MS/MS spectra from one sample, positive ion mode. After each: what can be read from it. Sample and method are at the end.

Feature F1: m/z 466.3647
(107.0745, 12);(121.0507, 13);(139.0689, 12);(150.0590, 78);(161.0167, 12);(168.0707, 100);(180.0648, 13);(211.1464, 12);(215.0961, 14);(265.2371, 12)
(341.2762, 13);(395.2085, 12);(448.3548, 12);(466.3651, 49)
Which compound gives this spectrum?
Losses from the precursor: H2O to 448.3548. Candidate ion formulas, none certain: C24H53NO5P+, score 0.39. Eluted at 6.7 min.

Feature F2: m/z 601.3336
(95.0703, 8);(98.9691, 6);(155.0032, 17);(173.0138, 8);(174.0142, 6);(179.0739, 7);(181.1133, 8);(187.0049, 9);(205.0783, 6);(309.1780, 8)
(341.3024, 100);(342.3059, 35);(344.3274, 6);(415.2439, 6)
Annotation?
The ion is C27H54O12P+. This scan alone may not settle the call. Eluted at 7.2 min.

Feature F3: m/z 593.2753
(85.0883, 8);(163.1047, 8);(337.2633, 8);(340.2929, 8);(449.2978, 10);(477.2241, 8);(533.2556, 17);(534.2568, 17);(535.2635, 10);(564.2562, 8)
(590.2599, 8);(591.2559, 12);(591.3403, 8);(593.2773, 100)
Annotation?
Best ion formula, uncertain: C35H37N4O5+. This scan alone may not settle the call. Eluted at 8.1 min.

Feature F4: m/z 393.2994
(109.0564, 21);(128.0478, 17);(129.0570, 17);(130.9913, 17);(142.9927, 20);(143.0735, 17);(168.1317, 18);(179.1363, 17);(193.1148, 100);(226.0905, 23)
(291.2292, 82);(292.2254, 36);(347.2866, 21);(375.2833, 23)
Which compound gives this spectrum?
Best ion formula, uncertain: C24H41O4+. Much of the strong signal is not assigned to this ion. Eluted at 8.2 min.

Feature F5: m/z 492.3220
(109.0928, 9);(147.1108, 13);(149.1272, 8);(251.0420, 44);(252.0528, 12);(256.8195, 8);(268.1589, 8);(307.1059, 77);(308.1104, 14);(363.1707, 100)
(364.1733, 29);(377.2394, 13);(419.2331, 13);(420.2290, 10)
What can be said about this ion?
Best ion formula, uncertain: C30H42N3O3+. This scan alone may not settle the call. Eluted at 8.3 min.

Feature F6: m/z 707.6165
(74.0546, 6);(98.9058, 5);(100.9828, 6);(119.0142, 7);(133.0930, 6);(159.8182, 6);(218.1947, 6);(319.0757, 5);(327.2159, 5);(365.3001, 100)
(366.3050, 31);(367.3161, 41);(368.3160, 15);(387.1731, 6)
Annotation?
Best ion formula, uncertain: C42H84NaO6+. This scan alone may not settle the call. Eluted at 8.8 min.

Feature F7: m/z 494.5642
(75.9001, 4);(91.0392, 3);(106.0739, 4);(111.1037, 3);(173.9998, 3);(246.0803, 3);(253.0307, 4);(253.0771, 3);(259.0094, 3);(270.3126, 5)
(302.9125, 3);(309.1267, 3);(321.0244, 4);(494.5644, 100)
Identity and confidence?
Best ion formula, uncertain: C34H72N+. This scan alone may not settle the call. Eluted at 9.7 min.

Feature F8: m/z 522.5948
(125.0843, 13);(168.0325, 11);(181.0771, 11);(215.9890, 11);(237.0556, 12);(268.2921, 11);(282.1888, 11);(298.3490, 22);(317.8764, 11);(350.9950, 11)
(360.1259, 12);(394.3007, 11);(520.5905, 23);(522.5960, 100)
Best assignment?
Best ion formula, uncertain: C36H76N+. This scan alone may not settle the call. Much of the strong signal is not assigned to this ion. Eluted at 10.4 min.

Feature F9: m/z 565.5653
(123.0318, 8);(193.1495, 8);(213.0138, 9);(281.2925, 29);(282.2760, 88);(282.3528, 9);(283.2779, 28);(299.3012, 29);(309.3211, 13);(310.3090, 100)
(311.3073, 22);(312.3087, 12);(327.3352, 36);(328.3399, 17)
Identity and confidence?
Best ion formula, uncertain: C36H73N2O2+. This scan alone may not settle the call. Much of the strong signal is not assigned to this ion. Eluted at 10.5 min.

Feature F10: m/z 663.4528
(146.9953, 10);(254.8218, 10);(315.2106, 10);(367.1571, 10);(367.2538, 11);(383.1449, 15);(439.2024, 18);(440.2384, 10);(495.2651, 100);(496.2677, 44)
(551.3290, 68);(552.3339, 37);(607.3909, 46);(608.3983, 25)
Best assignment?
[M+H]+ of C42H63O4P; best candidate, uncertain: Tris(2,4-di-tert-butylphenyl)phosphate, CC(C)(C)c1ccc(OP(=O)(Oc2ccc(C(C)(C)C)cc2C(C)(C)C)Oc2ccc(C(C)(C)C)cc2C(C)(C)C)c(C(C)(C)C)c1. Class: Organic phosphoric acids and derivatives. (p = 0.52). Eluted at 11.1 min.
Annotated peaks: m/z 608.3983 C38H57O4P+• | m/z 607.3909 C38H56O4P+ loss of C4H8 | m/z 552.3339 C34H49O4P+• | m/z 551.3290 C34H48O4P+ | m/z 495.2651 C30H40O4P+ | m/z 439.2024 C26H32O4P+ | m/z 315.2106 C24H27+
Structure candidates for C42H63O4P [M+H]+, most likely first: Tris(2,4-di-tert-butylphenyl)phosphate, CC(C)(C)c1ccc(OP(=O)(Oc2ccc(C(C)(C)C)cc2C(C)(C)C)Oc2ccc(C(C)(C)C)cc2C(C)(C)C)c(C(C)(C)C)c1, p=52% | tris(2,6-ditert-butylphenyl) phosphate, CC(C)(C)c1cccc(C(C)(C)C)c1OP(=O)(Oc1c(C(C)(C)C)cccc1C(C)(C)C)Oc1c(C(C)(C)C)cccc1C(C)(C)C, p=5% | tris(2,3-ditert-butylphenyl) phosphate, CC(C)(C)c1cccc(OP(=O)(Oc2cccc(C(C)(C)C)c2C(C)(C)C)Oc2cccc(C(C)(C)C)c2C(C)(C)C)c1C(C)(C)C, p=4% | not listed, p=39%

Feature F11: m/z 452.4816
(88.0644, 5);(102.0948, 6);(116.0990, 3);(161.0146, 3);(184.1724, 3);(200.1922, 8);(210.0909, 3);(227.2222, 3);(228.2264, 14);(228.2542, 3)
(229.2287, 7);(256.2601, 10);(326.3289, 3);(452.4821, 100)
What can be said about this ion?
Best ion formula, uncertain: C30H62NO+. This scan alone may not settle the call. Eluted at 11.9 min.

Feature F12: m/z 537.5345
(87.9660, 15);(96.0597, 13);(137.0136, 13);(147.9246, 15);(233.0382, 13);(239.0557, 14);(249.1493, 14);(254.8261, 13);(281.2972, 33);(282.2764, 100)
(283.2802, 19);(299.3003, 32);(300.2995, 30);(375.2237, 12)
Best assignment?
Likely formula C34H68N2O2 ([M+H]+, ion C34H69N2O2+). Eluted at 12.1 min.

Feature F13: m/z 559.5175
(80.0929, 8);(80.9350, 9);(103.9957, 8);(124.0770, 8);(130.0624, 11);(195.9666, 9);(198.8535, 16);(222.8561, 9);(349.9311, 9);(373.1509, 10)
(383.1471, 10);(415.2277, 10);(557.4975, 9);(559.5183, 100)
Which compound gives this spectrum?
Best ion formula, uncertain: C34H68N2NaO2+. This ion alone may not settle the call. Eluted at 12.1 min.

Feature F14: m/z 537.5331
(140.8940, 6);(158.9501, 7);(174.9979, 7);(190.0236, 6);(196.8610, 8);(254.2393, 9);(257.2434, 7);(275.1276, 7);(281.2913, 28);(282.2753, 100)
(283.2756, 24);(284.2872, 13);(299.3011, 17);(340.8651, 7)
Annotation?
Best ion formula, uncertain: C34H69N2O2+. This scan alone may not settle the call. Much of the strong signal is not assigned to this ion. Eluted at 12.2 min.

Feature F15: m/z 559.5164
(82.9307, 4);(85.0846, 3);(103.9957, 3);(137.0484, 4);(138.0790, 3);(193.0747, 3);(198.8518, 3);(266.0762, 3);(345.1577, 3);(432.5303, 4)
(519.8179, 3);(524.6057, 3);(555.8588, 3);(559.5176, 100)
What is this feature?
Best ion formula, uncertain: C34H68N2NaO2+. This ion alone may not settle the call. Eluted at 12.2 min.

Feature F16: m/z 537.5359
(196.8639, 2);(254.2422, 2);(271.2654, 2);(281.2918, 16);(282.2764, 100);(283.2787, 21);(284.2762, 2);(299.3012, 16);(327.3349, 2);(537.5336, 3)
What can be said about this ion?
Best ion formula, uncertain: C34H69N2O2+. This scan alone may not settle the call. Eluted at 12.2 min.

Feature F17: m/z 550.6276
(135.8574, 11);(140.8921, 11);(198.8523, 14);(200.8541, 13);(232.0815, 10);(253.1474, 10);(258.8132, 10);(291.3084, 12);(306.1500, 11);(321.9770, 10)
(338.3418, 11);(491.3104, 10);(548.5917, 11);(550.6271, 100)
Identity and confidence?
Best ion formula, uncertain: C38H80N+. Much of the strong signal is not assigned to this ion. Eluted at 12.3 min.

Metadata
Study organism: Porites
Instrument: maXis
Method: maXis QTOF
Dataset: Coral Interface Metabolomics
